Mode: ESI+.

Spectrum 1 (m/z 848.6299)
59.0500 100 C3H7O+
100.9260 6
115.0756 17 C6H11O2+
117.0916 65 C6H13O2+
120.0400 6
175.1331 33 C9H19O3+
188.2308 6
233.1742 17
247.7247 7
291.2182 9 C15H31O5+
349.2615 6
470.0397 7
712.7593 9
769.1533 7
846.4015 7
848.6235 26
Tentatively CC(O)COC(C)COC(C)COC(C)COC(C)COC(C)COC(C)COC(C)COC(C)COC(C)COC(C)COC(C)COC(C)COC(C)CO or a related isomer (C42H86O15, [M+NH4]+). RT = 288 s.
Possible structures for C42H86O15 [M+NH4]+ (probability): CC(O)COC(C)COC(C)COC(C)COC(C)COC(C)COC(C)COC(C)COC(C)COC(C)COC(C)COC(C)COC(C)COC(C)CO: 45%; something else: 55%

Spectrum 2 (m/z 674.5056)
57.0345 6 C3H5O+
59.0500 100 C3H7O+
91.0221 4
115.0755 13 C6H11O2+
117.0913 64 C6H13O2+
175.1329 23 C9H19O3+
233.1745 16
237.2388 5
291.2182 7 C15H31O5+
379.9879 6
401.2647 5
468.1636 4
497.1401 5
657.4794 9 C33H69O12+ (loss of NH3)
674.5017 17 precursor
[M+NH4]+ of C33H68O12, probably PPG (11), CC(O)COC(C)COC(C)COC(C)COC(C)COC(C)COC(C)COC(C)COC(C)COC(C)COC(C)CO. Class: Organooxygen compounds. RT = 288 s.
Possible structures for C33H68O12 [M+NH4]+ (probability): PPG (11), CC(O)COC(C)COC(C)COC(C)COC(C)COC(C)COC(C)COC(C)COC(C)COC(C)COC(C)CO: 71%; something else: 29%

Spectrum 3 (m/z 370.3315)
57.0711 5
67.0552 8 C5H7+
81.0706 23 C6H9+
95.0746 6
95.0862 19 C7H11+
109.1016 13 C8H13+
135.1177 8 C10H15+
299.2711 8
317.2847 25 C22H37O+ (loss of 2 H2O + NH3)
335.2945 100
352.3214 68 C22H42NO2+ (loss of H2O)
370.3280 9
C22H44NO3+; most likely C22H43NO3 as [M+H]+. No structure assigned. RT = 289 s

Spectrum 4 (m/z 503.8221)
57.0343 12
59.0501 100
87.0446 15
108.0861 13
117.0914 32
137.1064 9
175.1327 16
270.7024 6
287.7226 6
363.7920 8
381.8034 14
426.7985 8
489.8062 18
Low-mass fragments fit 117.0914 C6H13O2+, 87.0446 C4H7O2+. RT = 304 s

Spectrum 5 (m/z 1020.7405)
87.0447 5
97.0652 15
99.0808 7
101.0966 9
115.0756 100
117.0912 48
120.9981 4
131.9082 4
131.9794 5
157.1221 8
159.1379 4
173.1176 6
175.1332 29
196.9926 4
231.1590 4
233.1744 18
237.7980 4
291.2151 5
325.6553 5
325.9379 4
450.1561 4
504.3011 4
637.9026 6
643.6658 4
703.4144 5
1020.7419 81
Low-mass fragments fit 173.1176 C9H17O3+, 117.0912 C6H13O2+, 115.0756 C6H11O2+, 101.0966 C6H13O+, 99.0808 C6H11O+, 97.0652 C6H9O+, 87.0447 C4H7O2+. RT = 306 s

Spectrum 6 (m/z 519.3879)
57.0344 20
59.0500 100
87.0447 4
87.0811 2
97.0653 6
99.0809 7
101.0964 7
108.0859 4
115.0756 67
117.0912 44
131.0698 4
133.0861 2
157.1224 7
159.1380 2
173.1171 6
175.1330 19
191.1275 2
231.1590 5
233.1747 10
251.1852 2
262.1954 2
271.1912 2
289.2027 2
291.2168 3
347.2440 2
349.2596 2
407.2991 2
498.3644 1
Low-mass fragments fit 117.0912 C6H13O2+, 115.0756 C6H11O2+, 101.0964 C6H13O+, 99.0809 C6H11O+, 97.0653 C6H9O+. RT = 306 s

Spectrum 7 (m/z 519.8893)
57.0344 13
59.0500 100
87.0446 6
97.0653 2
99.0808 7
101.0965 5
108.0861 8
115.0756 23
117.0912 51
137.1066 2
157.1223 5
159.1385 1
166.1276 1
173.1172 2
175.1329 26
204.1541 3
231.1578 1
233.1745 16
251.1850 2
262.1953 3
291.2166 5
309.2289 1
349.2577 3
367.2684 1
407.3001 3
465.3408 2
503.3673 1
Low-mass fragments fit 117.0912 C6H13O2+, 115.0756 C6H11O2+, 101.0965 C6H13O+, 99.0808 C6H11O+, 87.0446 C4H7O2+. RT = 306 s

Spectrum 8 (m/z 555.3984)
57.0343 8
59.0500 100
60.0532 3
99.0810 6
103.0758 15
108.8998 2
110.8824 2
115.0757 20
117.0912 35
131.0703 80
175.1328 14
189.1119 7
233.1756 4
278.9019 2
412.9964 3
Low-mass fragments fit 117.0912 C6H13O2+, 115.0757 C6H11O2+, 103.0758 C5H11O2+, 99.0810 C6H11O+. RT = 310 s

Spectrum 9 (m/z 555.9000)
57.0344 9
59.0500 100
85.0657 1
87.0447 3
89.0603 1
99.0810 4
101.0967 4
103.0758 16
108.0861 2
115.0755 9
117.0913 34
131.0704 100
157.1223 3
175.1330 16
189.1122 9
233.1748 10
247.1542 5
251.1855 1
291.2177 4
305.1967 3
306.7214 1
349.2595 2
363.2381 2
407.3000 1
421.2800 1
Low-mass fragments fit 131.0704 C6H11O3+, 117.0913 C6H13O2+, 115.0755 C6H11O2+, 103.0758 C5H11O2+. RT = 318 s

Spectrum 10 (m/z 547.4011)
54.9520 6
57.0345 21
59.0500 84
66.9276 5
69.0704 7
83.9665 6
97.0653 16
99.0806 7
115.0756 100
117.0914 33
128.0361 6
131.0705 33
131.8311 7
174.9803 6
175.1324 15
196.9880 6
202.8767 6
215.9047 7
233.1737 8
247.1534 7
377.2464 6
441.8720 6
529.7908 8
Low-mass fragments fit 131.0705 C6H11O3+, 117.0914 C6H13O2+, 115.0756 C6H11O2+, 99.0806 C6H11O+, 97.0653 C6H9O+, 69.0704 C5H9+. RT = 326 s

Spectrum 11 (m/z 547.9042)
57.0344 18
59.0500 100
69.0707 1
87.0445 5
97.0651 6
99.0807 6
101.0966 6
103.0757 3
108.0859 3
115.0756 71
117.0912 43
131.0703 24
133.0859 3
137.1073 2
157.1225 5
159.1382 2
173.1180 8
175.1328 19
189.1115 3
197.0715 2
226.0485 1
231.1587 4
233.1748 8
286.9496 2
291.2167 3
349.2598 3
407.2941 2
Low-mass fragments fit 173.1180 C9H17O3+, 117.0912 C6H13O2+, 115.0756 C6H11O2+, 101.0966 C6H13O+, 99.0807 C6H11O+, 97.0651 C6H9O+. RT = 326 s

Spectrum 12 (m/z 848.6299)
59.0500 100 C3H7O+
84.8681 6
87.1093 6
96.0039 5
110.0380 5
110.9245 5
115.0754 10 C6H11O2+
117.0912 68 C6H13O2+
157.9069 5
175.1334 34 C9H19O3+
197.1601 7
231.0355 6 C5H11O10+
233.1743 17
291.2176 8 C15H31O5+
399.0332 6
443.7163 6
638.5619 11
712.7408 10
848.6315 35 precursor
Tentatively CC(O)COC(C)COC(C)COC(C)COC(C)COC(C)COC(C)COC(C)COC(C)COC(C)COC(C)COC(C)COC(C)COC(C)CO or a related isomer (C42H86O15, [M+NH4]+). RT = 337 s.
Possible structures for C42H86O15 [M+NH4]+ (probability): CC(O)COC(C)COC(C)COC(C)COC(C)COC(C)COC(C)COC(C)COC(C)COC(C)COC(C)COC(C)COC(C)COC(C)CO: 45%; something else: 55%

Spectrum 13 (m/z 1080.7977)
81.0704 2
87.0446 5 C4H7O2+
97.0654 4
99.0808 14 C6H11O+
101.0965 7 C6H13O+
115.0757 30 C6H11O2+
116.0796 1
117.0913 100 C6H13O2+
157.1227 6 C9H17O2+
159.1380 3
159.8618 2
173.1180 2
175.1329 53 C9H19O3+
179.9795 2
231.1577 2
233.1749 27 C12H25O4+
291.2170 11 C15H31O5+
307.7051 2
309.7381 2
349.2601 4 C18H37O6+
372.3528 2
407.3038 4
443.8257 2
465.3428 2
712.6041 2
880.2739 2
1063.7709 6
1080.7970 84 precursor
Tentatively CC(O)COC(C)COC(C)COC(C)COC(C)COC(C)COC(C)COC(C)COC(C)COC(C)COC(C)COC(C)COC(C)COC(C)COC(C)COC(C)COC(C)COC(C)CO or a related isomer (C54H110O19, [M+NH4]+). Class: Organooxygen compounds. RT = 340 s.
Possible structures for C54H110O19 [M+NH4]+ (probability): CC(O)COC(C)COC(C)COC(C)COC(C)COC(C)COC(C)COC(C)COC(C)COC(C)COC(C)COC(C)COC(C)COC(C)COC(C)COC(C)COC(C)COC(C)CO: 37%; something else: 63%

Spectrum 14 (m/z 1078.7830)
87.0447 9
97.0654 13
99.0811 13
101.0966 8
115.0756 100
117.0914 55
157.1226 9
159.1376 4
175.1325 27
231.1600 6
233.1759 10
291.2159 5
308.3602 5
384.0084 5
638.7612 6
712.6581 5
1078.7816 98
Low-mass fragments fit 157.1226 C9H17O2+, 117.0914 C6H13O2+, 115.0756 C6H11O2+, 101.0966 C6H13O+, 99.0811 C6H11O+, 97.0654 C6H9O+, 87.0447 C4H7O2+. RT = 340 s

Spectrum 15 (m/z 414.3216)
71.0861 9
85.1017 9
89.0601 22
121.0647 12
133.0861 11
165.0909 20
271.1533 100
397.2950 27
The ion is C23H44NO5+. RT = 346 s

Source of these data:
Species: Natronolimnobius baerhuensis
Acquired on: Q Exactive
Study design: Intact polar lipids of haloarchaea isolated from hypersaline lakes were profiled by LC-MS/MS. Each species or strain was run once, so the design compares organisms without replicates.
This injection: strain: JCM 12253; material: archaeal cells, intact polar lipids
Study: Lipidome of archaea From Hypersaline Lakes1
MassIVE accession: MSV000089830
